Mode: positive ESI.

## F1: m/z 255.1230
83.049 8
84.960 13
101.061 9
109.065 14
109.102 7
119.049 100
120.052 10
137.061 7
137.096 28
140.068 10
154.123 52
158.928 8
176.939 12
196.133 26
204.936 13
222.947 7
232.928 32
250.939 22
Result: C13H19O5+; most likely C13H18O5 as [M+H]+. No structure assigned. Some main peaks are unassigned, so the spectrum may be mixed. It comes off at 2.8 min.

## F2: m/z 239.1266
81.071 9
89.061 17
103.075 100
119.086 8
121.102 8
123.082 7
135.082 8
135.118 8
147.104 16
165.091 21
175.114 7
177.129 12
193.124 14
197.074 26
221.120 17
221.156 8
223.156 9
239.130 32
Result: Composition C13H19O4+; not identified further. This scan alone may not settle the call. It comes off at 2.8 min.
Peak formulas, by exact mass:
- 81.071 C6H9+ (C7H10O4 lost)
- 89.061 C4H9O2+ (C9H10O2 lost)
- 103.075 C5H11O2+ (C8H8O2 lost)
- 119.086 C9H11+ (C4H8O4 lost)
- 135.118 C10H15+ (C3H4O4 lost)
- 165.091 C10H13O2+ (C3H6O2 lost)
- 239.130 precursor

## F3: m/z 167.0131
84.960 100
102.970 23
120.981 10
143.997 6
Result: Probably not a sample metabolite as such: calcium adduct ion, CaC5H7N2O2+. It comes off at 2.8 min.

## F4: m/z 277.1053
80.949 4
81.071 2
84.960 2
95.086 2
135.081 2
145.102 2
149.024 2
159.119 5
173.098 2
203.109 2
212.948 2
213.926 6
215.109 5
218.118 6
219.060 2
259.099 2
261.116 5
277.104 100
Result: Composition C13H18NaO5+; not identified further. This ion alone may not settle the call. It comes off at 2.8 min.

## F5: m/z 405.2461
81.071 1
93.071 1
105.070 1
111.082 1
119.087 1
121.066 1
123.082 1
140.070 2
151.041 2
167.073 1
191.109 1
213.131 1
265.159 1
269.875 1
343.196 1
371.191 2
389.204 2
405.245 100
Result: Composition C18H38NaO8+; not identified further. This ion alone may not settle the call. It comes off at 2.8 min.

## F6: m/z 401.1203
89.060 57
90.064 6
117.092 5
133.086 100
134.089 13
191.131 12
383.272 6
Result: C19H22NaO8+; most likely C19H22O8 as [M+Na]+. No structure assigned. This scan alone may not settle the call. It comes off at 2.7 min.
Peak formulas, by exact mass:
- 89.060 C4H9O2+
- 117.092 C6H13O2+
- 133.086 C6H13O3+

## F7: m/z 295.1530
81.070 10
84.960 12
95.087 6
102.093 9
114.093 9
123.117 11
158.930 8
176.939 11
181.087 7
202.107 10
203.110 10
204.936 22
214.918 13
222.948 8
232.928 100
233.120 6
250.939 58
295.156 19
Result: Ion formula probably C14H24NaO5+. This scan alone may not settle the call. Some main peaks are unassigned, so the spectrum may be mixed. It comes off at 2.9 min.

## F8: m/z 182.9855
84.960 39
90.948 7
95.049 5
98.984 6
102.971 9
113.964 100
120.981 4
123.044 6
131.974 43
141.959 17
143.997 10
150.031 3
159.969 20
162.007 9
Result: Likely inorganic or metal-containing ion. It comes off at 2.8 min.

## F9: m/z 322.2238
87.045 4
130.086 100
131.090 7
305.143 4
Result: Candidate ion formulas, none certain: C15H32NO6+ (46% of fragment height). It comes off at 2.7 min.

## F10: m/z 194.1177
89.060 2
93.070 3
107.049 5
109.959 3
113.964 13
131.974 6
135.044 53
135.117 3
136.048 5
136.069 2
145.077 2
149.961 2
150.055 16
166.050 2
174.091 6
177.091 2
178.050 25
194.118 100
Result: C11H16NO2+; most likely C11H15NO2 as [M+H]+. No structure assigned. It comes off at 2.8 min.
Peak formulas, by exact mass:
- 93.070 C7H9+ (C4H7NO2 lost)
- 107.049 C7H7O+ (C4H9NO lost)
- 135.044 C8H7O2+ (C3H9N lost)
- 135.117 C10H15+ (CHNO2 lost)
- 150.055 C8H8NO2+ (C3H8 lost)
- 177.091 C11H13O2+ (NH3 lost)
- 194.118 precursor

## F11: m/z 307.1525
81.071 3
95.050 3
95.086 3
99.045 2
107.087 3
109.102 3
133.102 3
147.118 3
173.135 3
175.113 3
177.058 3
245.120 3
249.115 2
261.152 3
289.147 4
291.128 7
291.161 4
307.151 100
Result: Ion formula probably C15H24NaO5+. This scan alone may not settle the call. It comes off at 2.7 min.

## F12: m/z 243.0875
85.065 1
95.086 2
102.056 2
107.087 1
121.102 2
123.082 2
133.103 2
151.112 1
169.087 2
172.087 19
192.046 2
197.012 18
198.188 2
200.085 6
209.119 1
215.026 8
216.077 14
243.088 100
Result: [M+H]+ of C12H10N4O2; best candidate, uncertain: lumichrome, Cc1cc2nc3[nH]c(=O)[nH]c(=O)c3nc2cc1C. This scan alone may not settle the call. It comes off at 2.7 min.
Chance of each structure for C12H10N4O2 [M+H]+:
- lumichrome, Cc1cc2nc3[nH]c(=O)[nH]c(=O)c3nc2cc1C 57%
- something else 43%
Peak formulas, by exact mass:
- 172.087 C10H10N3+ (C2HNO2 lost)
- 216.077 C11H10N3O2+ (HCN lost)
- 243.088 precursor

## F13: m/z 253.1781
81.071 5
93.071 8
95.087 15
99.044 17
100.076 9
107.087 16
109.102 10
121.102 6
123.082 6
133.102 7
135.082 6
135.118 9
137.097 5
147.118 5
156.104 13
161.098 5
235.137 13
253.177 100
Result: Unassigned. It comes off at 2.7 min.

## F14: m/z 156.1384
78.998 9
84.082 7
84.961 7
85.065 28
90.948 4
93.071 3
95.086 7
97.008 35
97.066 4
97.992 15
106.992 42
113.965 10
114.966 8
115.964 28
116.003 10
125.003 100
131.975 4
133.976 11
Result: Composition C9H18NO+; not identified further. May be an in-source fragment. Some main peaks are unassigned, so the spectrum may be mixed. It comes off at 2.9 min.

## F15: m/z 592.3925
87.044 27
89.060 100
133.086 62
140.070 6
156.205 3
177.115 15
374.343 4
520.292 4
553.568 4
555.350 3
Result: C26H58NO13+; most likely C26H54O13 as [M+NH4]+. No structure assigned. Likely class: Organooxygen compounds. It comes off at 2.7 min.
Chance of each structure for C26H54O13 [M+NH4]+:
- CCOCCOCCOCCOCCOCCOCCOCCOCCOCCOCCOCCOCCO 43%
- OCCOCCOCCOCCOCCOCCCCOCCOCCOCCOCCOCCOCCO 5%
- something else 52%
Peak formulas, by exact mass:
- 87.044 C4H7O2+
- 89.060 C4H9O2+
- 133.086 C6H13O3+
- 177.115 C11H15NO+•

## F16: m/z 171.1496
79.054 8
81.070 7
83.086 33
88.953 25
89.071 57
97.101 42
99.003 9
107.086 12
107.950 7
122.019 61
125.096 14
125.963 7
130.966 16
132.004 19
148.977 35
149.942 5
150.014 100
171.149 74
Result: Ion formula probably C9H19N2O+. This spectrum alone may not be enough to confirm it. Some main peaks are unassigned, so the spectrum may be mixed. It comes off at 2.8 min.

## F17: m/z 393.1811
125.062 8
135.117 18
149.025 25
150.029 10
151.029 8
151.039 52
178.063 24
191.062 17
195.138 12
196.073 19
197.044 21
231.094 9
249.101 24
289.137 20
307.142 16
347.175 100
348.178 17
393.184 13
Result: Losses from the precursor: CH2O2 to 347.175. Low-mass fragments fit 135.117 C10H15+. It comes off at 2.8 min.

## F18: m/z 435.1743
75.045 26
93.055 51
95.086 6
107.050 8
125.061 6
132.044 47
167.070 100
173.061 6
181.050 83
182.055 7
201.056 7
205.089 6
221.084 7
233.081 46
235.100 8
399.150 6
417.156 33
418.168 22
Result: Low-mass fragments fit 125.061 C7H9O2+, 107.050 C7H7O+, 95.086 C7H11+, 93.055 C3H9O3+, 75.045 C3H7O2+. It comes off at 2.9 min.

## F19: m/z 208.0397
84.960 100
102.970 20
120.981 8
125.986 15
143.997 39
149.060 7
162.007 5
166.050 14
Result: Probably not a sample metabolite as such: calcium adduct ion, CaC7H10N3O2+. It comes off at 2.8 min.

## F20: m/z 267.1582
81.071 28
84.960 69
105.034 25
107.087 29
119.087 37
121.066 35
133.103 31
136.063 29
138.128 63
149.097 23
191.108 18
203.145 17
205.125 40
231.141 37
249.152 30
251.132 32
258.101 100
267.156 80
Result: Low-mass fragments fit 149.097 C10H13O+, 138.128 C9H16N+, 107.087 C8H11+, 81.071 C6H9+. It comes off at 2.9 min.

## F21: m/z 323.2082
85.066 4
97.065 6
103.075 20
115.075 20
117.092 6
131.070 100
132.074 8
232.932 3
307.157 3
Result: C15H31O7+; most likely C15H30O7 as [M+H]+. No structure assigned. This ion alone may not settle the call. It comes off at 2.9 min.
Peak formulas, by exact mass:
- 97.065 C6H9O+
- 103.075 C5H11O2+
- 115.075 C6H11O2+
- 131.070 C6H11O3+ (C9H20O4 lost)

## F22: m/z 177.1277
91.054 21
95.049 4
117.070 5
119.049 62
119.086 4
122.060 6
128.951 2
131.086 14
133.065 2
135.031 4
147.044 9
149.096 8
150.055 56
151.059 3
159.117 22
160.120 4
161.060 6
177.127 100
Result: C12H17O+; most likely C12H16O as [M+H]+. No structure assigned. It comes off at 2.7 min.
Peak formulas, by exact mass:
- 91.054 C7H7+ (C5H10O lost)
- 95.049 C6H7O+ (C6H10 lost)
- 117.070 C9H9+ (C3H8O lost)
- 119.049 C8H7O+ (C4H10 lost)
- 119.086 C9H11+ (C3H6O lost)
- 131.086 C10H11+ (C2H6O lost)
- 149.096 C10H13O+ (C2H4 lost)
- 159.117 C12H15+ (H2O lost)
- 177.127 precursor

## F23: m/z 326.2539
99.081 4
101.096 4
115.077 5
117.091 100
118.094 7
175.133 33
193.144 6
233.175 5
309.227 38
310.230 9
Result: Tentatively PPG (5), CC(O)COC(C)COC(C)COC(C)COC(C)CO or a related isomer (C15H32O6, [M+NH4]+). Likely class: Organooxygen compounds. It comes off at 2.8 min.
Chance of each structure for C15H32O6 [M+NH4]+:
- PPG (5), CC(O)COC(C)COC(C)COC(C)COC(C)CO 33%
- OCCCOCCCOCCCOCCCOCCCO 22%
- CC(O)COCC(C)OCC(C)OCC(C)OCC(C)O (in silico) 6%
- CC(O)COC(C)COCC(C)OCC(C)OCC(C)O 4%
- CC(O)COCC(C)OC(C)COCC(C)OC(C)CO 3%
- something else 32%
Peak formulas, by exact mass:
- 101.096 C6H13O+
- 117.091 C6H13O2+
- 175.133 C9H19O3+ (C6H17NO3 lost)
- 193.144 C9H21O4+ (C6H15NO2 lost)
- 233.175 C12H25O4+ (C3H11NO2 lost)
- 309.227 C15H33O6+ (NH3 lost)

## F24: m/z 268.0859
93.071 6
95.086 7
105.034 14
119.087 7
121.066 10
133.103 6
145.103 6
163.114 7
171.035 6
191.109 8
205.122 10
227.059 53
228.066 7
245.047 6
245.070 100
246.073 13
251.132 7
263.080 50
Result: Likely metal adduct ion. It comes off at 2.8 min.

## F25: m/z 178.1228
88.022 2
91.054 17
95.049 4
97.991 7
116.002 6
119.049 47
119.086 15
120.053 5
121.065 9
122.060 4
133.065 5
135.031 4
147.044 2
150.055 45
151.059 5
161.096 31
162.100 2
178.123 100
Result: Ion formula probably C11H16NO+. It comes off at 2.8 min.
Peak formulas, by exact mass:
- 91.054 C7H7+ (C4H9NO lost)
- 95.049 C6H7O+ (C5H9N lost)
- 119.049 C8H7O+ (C3H9N lost)
- 119.086 C9H11+ (C2H5NO lost)
- 121.065 C8H9O+ (C3H7N lost)
- 122.060 C7H8NO+ (C4H8 lost)
- 133.065 C9H9O+ (C2H7N lost)
- 161.096 C11H13O+ (NH3 lost)
- 178.123 precursor

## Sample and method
Organism: Zea mays
Acquired on: Q-Exactive
Preparation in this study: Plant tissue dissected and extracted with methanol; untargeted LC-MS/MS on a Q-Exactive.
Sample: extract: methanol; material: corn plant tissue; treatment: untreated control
Title: Corn-Bacillus Interaction V
